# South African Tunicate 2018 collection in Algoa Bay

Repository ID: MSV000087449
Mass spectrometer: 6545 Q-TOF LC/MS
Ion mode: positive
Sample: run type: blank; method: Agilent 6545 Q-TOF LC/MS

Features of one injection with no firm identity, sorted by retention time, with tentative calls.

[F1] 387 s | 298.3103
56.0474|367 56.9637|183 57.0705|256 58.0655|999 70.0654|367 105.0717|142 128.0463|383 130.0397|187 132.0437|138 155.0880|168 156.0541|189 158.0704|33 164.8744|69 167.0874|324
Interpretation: Tentatively Tridemorph, CCCCCCCCCCCCCN1CC(C)OC(C)C1 or a related isomer (C19H39NO, [M+H]+). Some main peaks are unassigned, so the spectrum may be mixed.

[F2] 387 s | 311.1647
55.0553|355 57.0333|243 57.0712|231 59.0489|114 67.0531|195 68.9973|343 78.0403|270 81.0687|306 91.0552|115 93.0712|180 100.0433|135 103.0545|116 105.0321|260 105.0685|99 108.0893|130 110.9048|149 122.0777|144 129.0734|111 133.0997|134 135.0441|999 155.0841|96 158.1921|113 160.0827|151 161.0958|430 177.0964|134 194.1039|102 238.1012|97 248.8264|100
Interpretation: [M+H]+ of C20H22O3; best candidate, uncertain: Avobenzone, COc1ccc(C(=O)CC(=O)c2ccc(C(C)(C)C)cc2)cc1.

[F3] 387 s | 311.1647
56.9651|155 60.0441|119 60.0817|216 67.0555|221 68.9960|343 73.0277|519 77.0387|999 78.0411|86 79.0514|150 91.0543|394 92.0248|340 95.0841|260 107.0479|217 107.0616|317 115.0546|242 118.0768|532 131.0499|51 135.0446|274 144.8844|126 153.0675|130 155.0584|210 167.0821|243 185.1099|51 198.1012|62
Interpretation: Likely formula C20H22O3 ([M+H]+, ion C20H23O3+). (p = 0.89).
Peak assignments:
73.0277 C3H5O2+
77.0387 C6H5+
91.0543 C7H7+
92.0248 C6H4O+•
115.0546 C9H7+
118.0768 C9H10+•
131.0499 C9H7O+
135.0446 C8H7O2+
Possible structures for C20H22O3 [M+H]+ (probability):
Avobenzone, COc1ccc(C(=O)CC(=O)c2ccc(C(C)(C)C)cc2)cc1 0.44
none of these 0.56

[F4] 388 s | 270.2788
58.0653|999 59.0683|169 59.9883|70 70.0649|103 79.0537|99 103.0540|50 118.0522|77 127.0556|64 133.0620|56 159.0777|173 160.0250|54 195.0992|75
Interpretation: Ion formula probably C17H36NO+. (p = 0.70).
Peak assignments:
58.0653 C3H8N+
70.0649 C4H8N+
79.0537 C6H7+

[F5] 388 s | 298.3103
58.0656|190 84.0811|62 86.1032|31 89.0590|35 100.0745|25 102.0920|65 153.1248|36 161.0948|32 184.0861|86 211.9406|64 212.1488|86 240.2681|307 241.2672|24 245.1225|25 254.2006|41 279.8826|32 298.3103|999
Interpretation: Ion formula probably C19H40NO+. (p = 0.89).
Peak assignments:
58.0656 C3H8N+
84.0811 C5H10N+
102.0920 C5H12NO+
240.2681 C16H34N+ loss of C3H6O
298.3103 C19H40NO+ precursor
Possible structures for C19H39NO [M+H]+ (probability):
4-(tetradecylamino)pentan-2-one, CCCCCCCCCCCCCCNC(C)CC(C)=O 0.11
none of these 0.89

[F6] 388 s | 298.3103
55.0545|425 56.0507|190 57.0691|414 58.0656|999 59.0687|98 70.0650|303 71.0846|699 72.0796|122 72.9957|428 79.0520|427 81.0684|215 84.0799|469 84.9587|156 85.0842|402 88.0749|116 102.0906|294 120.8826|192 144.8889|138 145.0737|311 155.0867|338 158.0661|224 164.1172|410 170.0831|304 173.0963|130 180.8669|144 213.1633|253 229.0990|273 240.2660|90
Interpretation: Likely formula C19H39NO ([M+H]+, ion C19H40NO+).

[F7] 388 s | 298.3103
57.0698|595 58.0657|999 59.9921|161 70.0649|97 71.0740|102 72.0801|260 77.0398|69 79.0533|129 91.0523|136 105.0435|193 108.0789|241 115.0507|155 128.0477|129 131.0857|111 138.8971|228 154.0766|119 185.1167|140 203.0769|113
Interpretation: Likely formula C19H39NO ([M+H]+, ion C19H40NO+). (p = 0.81).
Peak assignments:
57.0698 C4H9+
58.0657 C3H8N+
70.0649 C4H8N+
72.0801 C4H10N+
79.0533 C6H7+
Possible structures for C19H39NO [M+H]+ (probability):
Tridemorph, CCCCCCCCCCCCCN1CC(C)OC(C)C1 0.22
none of these 0.78

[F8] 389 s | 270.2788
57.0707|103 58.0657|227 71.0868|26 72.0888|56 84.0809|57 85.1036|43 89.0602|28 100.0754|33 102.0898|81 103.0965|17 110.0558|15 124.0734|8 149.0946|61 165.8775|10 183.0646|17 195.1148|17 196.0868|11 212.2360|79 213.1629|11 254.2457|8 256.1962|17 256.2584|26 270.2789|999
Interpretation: Ion formula probably C17H36NO+. A better scan would help confirm this. (p = 0.85).
Peak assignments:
57.0707 C4H9+
58.0657 C3H8N+
84.0809 C5H10N+
100.0754 C5H10NO+
212.2360 C14H30N+ loss of C3H6O
270.2789 C17H36NO+ precursor

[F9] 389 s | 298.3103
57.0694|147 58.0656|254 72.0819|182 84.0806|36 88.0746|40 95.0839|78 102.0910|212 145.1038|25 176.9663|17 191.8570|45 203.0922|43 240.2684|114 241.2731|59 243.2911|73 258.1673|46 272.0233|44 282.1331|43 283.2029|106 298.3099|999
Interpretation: Likely formula C19H39NO ([M+H]+, ion C19H40NO+). (p = 0.81).
Peak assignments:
57.0694 C4H9+
58.0656 C3H8N+
84.0806 C5H10N+
102.0910 C5H12NO+
240.2684 C16H34N+ loss of C3H6O
298.3099 C19H40NO+ precursor

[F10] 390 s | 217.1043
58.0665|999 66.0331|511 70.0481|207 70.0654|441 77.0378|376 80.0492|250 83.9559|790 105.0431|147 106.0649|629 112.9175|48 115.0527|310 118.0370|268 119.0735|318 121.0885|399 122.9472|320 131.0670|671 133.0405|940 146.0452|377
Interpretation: By mass alone: 106.0649 C7H8N+, 80.0492 C5H6N+, 77.0378 C6H5+, 70.0654 C4H8N+, 66.0331 C4H4N+. Possible markers: 70.0654 (proline immonium).

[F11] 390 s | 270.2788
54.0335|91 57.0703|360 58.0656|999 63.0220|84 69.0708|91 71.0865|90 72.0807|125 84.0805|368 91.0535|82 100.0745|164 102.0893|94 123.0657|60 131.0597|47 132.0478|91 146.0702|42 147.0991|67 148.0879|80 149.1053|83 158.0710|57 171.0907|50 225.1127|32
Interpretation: Likely formula C17H36NO ([M]+, ion C17H36NO+). (p = 0.84).
Peak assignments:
54.0335 C3H4N+
57.0703 C4H9+
58.0656 C3H8N+
69.0708 C5H9+
72.0807 C4H10N+
84.0805 C5H10N+
Possible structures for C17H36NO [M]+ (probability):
dodecyl-[(E)-3-hydroxyprop-1-enyl]-dimethylazanium, CCCCCCCCCCCC[N+](C)(C)C=CCO 0.27
dodecyl-dimethyl-(oxiran-2-ylmethyl)azanium, CCCCCCCCCCCC[N+](C)(C)CC1CO1 0.10
dodecyl-dimethyl-(2-oxopropyl)azanium, CCCCCCCCCCCC[N+](C)(C)CC(C)=O 0.04
none of these 0.59

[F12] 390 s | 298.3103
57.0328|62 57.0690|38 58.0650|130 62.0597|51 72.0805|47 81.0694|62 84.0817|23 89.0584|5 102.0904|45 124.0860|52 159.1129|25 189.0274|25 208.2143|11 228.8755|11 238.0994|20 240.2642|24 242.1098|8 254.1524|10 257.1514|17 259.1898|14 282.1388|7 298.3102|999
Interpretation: Likely formula C19H39NO ([M+H]+, ion C19H40NO+). (p = 0.72).
Peak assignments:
57.0328 C3H5O+
57.0690 C4H9+
58.0650 C3H8N+
62.0597 C2H8NO+
72.0805 C4H10N+
81.0694 C6H9+
84.0817 C5H10N+
102.0904 C5H12NO+
298.3102 C19H40NO+ precursor

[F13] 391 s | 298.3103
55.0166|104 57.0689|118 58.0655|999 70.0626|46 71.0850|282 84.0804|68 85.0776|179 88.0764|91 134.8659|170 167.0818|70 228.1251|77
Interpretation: Likely formula C19H39NO ([M+H]+, ion C19H40NO+). (p = 0.76).
Peak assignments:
57.0689 C4H9+
58.0655 C3H8N+
71.0850 C5H11+
84.0804 C5H10N+
88.0764 C4H10NO+

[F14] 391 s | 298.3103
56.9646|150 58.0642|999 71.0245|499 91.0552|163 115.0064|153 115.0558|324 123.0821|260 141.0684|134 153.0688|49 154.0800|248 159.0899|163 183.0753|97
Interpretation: Likely formula C19H39NO ([M+H]+, ion C19H40NO+). Some main peaks are unassigned, so the spectrum may be mixed.

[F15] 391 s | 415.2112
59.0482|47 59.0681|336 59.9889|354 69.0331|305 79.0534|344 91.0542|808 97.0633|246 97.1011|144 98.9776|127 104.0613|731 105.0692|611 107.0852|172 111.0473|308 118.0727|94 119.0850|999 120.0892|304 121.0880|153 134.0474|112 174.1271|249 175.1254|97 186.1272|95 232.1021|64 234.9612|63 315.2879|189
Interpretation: Ion formula probably C24H31O6+. (p = 0.85).
Peak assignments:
59.0482 C3H7O+
69.0331 C4H5O+
79.0534 C6H7+
91.0542 C7H7+
97.1011 C7H13+
104.0613 C8H8+•
105.0692 C8H9+
107.0852 C8H11+
119.0850 C9H11+

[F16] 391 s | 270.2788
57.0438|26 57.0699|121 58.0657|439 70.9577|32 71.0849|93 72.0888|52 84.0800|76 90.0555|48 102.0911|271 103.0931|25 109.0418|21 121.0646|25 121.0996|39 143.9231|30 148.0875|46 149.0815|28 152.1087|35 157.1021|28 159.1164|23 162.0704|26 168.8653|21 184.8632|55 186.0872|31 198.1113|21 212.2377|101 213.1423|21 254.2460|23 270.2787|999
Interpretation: Likely formula C17H36NO ([M]+, ion C17H36NO+). (p = 0.83).
Peak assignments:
57.0699 C4H9+
58.0657 C3H8N+
71.0849 C5H11+
84.0800 C5H10N+
102.0911 C5H12NO+
212.2377 C14H30N+ loss of C3H6O
270.2787 C17H36NO+ precursor
Possible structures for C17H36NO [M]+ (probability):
dodecyl-[(E)-3-hydroxyprop-1-enyl]-dimethylazanium, CCCCCCCCCCCC[N+](C)(C)C=CCO 0.26
dodecyl-dimethyl-(oxiran-2-ylmethyl)azanium, CCCCCCCCCCCC[N+](C)(C)CC1CO1 0.10
dodecyl-dimethyl-(2-oxopropyl)azanium, CCCCCCCCCCCC[N+](C)(C)CC(C)=O 0.04
none of these 0.60

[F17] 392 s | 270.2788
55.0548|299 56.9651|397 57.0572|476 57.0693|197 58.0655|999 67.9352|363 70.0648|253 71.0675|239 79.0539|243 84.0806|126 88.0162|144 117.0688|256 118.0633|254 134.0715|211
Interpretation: Ion formula probably C17H36NO+. (p = 0.71).
Peak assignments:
55.0548 C4H7+
57.0693 C4H9+
58.0655 C3H8N+
70.0648 C4H8N+
79.0539 C6H7+
84.0806 C5H10N+

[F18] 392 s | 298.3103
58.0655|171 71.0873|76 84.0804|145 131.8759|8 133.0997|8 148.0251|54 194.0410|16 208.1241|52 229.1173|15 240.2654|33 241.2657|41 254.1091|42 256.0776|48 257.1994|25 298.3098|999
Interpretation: Likely formula C19H39NO ([M+H]+, ion C19H40NO+).

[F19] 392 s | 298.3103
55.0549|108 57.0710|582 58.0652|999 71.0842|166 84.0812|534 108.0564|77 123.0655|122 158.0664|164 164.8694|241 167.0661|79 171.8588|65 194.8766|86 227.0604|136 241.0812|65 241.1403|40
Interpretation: Likely formula C19H39NO ([M+H]+, ion C19H40NO+). A better scan would help confirm this. (p = 0.75).
Peak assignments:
55.0549 C4H7+
58.0652 C3H8N+
84.0812 C5H10N+
